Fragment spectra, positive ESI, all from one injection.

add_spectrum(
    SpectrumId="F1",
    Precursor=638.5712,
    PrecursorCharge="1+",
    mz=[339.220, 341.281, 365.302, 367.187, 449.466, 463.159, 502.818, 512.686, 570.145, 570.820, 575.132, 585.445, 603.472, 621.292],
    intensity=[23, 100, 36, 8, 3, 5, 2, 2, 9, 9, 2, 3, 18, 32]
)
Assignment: Best ion formula, uncertain: C39H76NO5+. tR 299 s.
Annotated peaks: m/z 365.302 C23H41O3+ | m/z 341.281 C24H37O+

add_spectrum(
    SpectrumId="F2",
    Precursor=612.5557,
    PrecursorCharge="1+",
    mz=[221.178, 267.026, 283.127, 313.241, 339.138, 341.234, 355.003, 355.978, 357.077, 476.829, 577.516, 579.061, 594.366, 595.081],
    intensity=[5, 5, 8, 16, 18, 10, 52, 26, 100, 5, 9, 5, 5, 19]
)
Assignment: Best ion formula, uncertain: C37H74NO5+. Some main peaks are unassigned, so the spectrum may be mixed. tR 350 s.

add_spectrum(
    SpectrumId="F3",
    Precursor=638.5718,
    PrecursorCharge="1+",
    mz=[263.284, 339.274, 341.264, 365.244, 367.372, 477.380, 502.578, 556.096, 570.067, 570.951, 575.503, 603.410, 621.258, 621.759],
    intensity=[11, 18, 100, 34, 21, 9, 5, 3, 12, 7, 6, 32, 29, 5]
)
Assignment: Best ion formula, uncertain: C39H76NO5+. This scan alone may not settle the call. Some main peaks are unassigned, so the spectrum may be mixed. tR 371 s.

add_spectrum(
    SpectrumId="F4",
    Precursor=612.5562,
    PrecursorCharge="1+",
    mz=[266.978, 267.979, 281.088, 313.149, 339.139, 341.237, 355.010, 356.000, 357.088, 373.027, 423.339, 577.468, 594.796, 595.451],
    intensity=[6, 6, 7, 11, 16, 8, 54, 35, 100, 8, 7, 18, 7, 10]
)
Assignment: Best ion formula, uncertain: C37H74NO5+. Some main peaks are unassigned, so the spectrum may be mixed. tR 416 s.

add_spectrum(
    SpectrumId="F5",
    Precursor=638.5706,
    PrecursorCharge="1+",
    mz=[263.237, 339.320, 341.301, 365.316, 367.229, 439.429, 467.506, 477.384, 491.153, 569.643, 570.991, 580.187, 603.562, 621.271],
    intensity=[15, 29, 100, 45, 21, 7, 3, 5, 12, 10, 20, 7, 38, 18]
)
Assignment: Best ion formula, uncertain: C39H76NO5+. Some main peaks are unassigned, so the spectrum may be mixed. tR 439 s.

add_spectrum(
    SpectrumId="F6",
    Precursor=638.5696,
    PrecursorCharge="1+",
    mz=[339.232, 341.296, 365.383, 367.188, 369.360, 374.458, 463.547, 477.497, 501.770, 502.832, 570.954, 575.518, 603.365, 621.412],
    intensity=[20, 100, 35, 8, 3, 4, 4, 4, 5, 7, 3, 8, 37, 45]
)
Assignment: Best ion formula, uncertain: C39H76NO5+. This scan alone may not settle the call. Some main peaks are unassigned, so the spectrum may be mixed. tR 500 s.

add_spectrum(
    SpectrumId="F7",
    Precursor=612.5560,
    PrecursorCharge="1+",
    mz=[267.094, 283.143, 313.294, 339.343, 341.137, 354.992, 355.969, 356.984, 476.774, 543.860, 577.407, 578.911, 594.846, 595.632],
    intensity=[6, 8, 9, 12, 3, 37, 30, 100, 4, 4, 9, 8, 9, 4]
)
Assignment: Best ion formula, uncertain: C37H74NO5+. This scan alone may not settle the call. Some main peaks are unassigned, so the spectrum may be mixed. tR 545 s.

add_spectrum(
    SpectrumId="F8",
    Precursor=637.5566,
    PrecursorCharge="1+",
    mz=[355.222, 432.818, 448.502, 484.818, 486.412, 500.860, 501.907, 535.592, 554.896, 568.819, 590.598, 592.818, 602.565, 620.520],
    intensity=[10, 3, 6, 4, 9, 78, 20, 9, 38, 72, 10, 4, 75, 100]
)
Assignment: Likely inorganic or metal-containing ion. Confidence 0.65. tR 564 s.

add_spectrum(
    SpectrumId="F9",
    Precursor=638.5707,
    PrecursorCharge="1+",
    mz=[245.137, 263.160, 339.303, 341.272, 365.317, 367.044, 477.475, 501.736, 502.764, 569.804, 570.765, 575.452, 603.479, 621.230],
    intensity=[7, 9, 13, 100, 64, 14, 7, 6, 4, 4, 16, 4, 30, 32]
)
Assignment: Best ion formula, uncertain: C39H76NO5+. This scan alone may not settle the call. tR 565 s.

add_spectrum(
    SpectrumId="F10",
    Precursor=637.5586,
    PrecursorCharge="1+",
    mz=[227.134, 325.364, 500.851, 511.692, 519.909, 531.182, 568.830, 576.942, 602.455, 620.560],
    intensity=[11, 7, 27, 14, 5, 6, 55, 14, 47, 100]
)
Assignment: Likely inorganic or metal-containing ion. Confidence 0.65. tR 602 s.

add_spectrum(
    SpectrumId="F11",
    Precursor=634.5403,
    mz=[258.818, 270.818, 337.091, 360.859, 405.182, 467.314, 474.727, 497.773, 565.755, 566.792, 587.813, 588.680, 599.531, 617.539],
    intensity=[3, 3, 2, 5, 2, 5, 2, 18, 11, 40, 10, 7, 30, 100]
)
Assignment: Likely inorganic or metal-containing ion. Confidence 0.65. tR 608 s.

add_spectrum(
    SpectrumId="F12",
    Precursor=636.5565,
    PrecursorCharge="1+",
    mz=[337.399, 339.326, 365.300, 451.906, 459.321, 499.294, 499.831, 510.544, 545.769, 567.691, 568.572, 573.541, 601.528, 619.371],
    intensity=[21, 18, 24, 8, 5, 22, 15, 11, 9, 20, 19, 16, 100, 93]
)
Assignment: Best ion formula, uncertain: C39H74NO5+. Some main peaks are unassigned, so the spectrum may be mixed. tR 613 s.

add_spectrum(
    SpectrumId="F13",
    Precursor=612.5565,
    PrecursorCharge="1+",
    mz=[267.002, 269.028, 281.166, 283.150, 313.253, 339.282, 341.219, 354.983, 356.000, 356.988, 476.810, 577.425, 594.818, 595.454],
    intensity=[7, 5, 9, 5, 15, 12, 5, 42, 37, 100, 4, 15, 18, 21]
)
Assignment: Best ion formula, uncertain: C37H74NO5+. Some main peaks are unassigned, so the spectrum may be mixed. tR 617 s.

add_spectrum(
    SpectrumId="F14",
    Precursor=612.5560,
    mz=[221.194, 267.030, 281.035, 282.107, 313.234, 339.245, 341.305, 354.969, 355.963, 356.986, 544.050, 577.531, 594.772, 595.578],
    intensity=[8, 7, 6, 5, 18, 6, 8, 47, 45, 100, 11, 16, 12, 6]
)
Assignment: Best ion formula, uncertain: C37H74NO5+. Some main peaks are unassigned, so the spectrum may be mixed. tR 683 s.

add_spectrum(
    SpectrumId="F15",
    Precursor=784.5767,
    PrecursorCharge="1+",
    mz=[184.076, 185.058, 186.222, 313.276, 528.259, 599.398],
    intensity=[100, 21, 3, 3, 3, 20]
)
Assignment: Tentatively the lipid PC 36:3 (C44H82NO8P, [M+H]+). Confidence 0.58. tR 734 s.
Annotated peaks: m/z 185.058 C5H14O5P+ | m/z 184.076 C12H10NO+

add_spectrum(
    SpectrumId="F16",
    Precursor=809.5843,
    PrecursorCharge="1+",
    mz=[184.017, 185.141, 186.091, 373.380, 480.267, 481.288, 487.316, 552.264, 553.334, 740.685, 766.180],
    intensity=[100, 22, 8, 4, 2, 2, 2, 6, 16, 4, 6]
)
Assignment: Best ion formula, uncertain: C45H82N2O8P+. This scan alone may not settle the call. Confidence 0.73. tR 740 s.
Annotated peaks: m/z 553.334 C30H50O7P+ | m/z 186.091 C12H12NO+ | m/z 184.017 C7H7NO3P+

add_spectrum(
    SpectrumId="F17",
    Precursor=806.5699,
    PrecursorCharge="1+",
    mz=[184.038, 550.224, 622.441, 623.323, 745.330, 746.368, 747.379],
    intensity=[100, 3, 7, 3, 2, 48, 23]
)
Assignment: Best ion formula, uncertain: C46H81NO8P+. Confidence 0.55. tR 786 s.
Annotated peaks: m/z 622.441 C32H65NO8P+ loss of C14H16

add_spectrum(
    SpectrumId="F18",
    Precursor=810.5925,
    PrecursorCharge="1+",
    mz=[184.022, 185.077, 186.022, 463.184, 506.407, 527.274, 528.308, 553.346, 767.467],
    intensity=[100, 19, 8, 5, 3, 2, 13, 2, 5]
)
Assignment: Best ion formula, uncertain: C46H85NO8P+. This scan alone may not settle the call. tR 794 s.

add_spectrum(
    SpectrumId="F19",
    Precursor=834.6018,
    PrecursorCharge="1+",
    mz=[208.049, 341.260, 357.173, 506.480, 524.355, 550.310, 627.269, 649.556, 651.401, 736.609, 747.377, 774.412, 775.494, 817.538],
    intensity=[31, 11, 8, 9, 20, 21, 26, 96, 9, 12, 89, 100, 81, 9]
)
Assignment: Best ion formula, uncertain: C48H85NO8P+. Some main peaks are unassigned, so the spectrum may be mixed. tR 831 s.

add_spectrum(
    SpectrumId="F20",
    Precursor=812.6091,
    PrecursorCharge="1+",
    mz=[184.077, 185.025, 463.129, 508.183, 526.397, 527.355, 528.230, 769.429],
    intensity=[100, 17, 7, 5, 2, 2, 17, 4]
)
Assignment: C46H87NO8P+; most likely C46H86NO8P as [M+H]+. No structure assigned. Confidence 0.75. tR 896 s.
Annotated peaks: m/z 184.077 C12H10NO+

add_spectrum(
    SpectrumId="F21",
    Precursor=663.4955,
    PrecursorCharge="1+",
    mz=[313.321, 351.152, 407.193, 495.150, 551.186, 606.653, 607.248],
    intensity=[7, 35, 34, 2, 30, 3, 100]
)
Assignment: Best ion formula, uncertain: C41H68NaO5+. Another ion of the same compound would help confirm this. Some main peaks are unassigned, so the spectrum may be mixed. tR 938 s.

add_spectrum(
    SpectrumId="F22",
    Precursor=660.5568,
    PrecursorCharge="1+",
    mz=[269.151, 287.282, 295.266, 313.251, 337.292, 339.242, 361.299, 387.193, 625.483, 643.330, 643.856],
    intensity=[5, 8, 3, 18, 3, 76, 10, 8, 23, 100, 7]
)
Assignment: Best ion formula, uncertain: C41H74NO5+. This scan alone may not settle the call. Some main peaks are unassigned, so the spectrum may be mixed. tR 972 s.

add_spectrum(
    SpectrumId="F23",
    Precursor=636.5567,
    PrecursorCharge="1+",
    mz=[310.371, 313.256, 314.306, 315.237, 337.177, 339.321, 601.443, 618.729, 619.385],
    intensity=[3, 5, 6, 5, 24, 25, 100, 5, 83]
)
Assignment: Best ion formula, uncertain: C39H74NO5+. This scan alone may not settle the call. Some main peaks are unassigned, so the spectrum may be mixed. tR 974 s.

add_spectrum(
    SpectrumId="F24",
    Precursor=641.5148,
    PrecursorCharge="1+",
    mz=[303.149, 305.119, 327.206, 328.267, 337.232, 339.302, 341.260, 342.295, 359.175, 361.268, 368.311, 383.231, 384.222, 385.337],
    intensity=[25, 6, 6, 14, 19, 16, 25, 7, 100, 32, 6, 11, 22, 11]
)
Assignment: Best ion formula, uncertain: C39H70NaO5+. Another ion of the same compound would help confirm this. Some main peaks are unassigned, so the spectrum may be mixed. tR 986 s.

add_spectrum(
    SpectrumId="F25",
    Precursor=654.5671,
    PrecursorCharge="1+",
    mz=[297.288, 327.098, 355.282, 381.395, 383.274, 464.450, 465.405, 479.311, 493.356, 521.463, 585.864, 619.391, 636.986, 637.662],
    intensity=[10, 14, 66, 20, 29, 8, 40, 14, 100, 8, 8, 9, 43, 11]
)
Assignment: Best ion formula, uncertain: C39H76NO6+. Some main peaks are unassigned, so the spectrum may be mixed. tR 999 s.

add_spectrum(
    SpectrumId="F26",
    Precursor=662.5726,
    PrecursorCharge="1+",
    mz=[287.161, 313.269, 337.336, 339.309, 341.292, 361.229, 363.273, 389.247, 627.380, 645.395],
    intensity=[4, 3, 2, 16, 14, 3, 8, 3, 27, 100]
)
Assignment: Best ion formula, uncertain: C41H76NO5+. Some main peaks are unassigned, so the spectrum may be mixed. tR 1026 s.

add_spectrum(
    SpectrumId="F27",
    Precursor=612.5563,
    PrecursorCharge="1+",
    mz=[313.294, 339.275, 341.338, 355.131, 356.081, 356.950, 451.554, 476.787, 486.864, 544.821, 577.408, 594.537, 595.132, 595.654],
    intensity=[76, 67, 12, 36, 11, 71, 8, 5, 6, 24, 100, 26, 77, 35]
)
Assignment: Best ion formula, uncertain: C37H74NO5+. This scan alone may not settle the call. Some main peaks are unassigned, so the spectrum may be mixed. tR 1028 s.

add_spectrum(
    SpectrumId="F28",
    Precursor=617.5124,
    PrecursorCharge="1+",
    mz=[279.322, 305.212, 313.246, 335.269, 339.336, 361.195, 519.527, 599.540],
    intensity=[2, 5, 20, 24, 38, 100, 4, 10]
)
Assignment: Best ion formula, uncertain: C37H70NaO5+. Another ion of the same compound would help confirm this. Some main peaks are unassigned, so the spectrum may be mixed. tR 1031 s.

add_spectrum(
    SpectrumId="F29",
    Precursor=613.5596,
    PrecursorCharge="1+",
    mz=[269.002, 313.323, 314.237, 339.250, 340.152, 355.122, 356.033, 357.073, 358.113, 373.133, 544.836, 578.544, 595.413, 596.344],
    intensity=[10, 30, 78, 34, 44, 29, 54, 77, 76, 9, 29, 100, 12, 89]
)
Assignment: Best ion formula, uncertain: C37H74NO5+. The selected precursor is its M+1 isotope peak. tR 1034 s.

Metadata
Source: Mus musculus
Acquired on: LTQ-FT Thermo Scientific
Study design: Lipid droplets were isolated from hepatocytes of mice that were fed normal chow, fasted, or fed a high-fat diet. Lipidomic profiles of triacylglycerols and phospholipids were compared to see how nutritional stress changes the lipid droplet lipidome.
Method: TG positive mode LC-MS, LTQ ion trap
Treatment: fed high-fat diet
Genotype: wild type
Material: hepatocyte lipid droplets
Title: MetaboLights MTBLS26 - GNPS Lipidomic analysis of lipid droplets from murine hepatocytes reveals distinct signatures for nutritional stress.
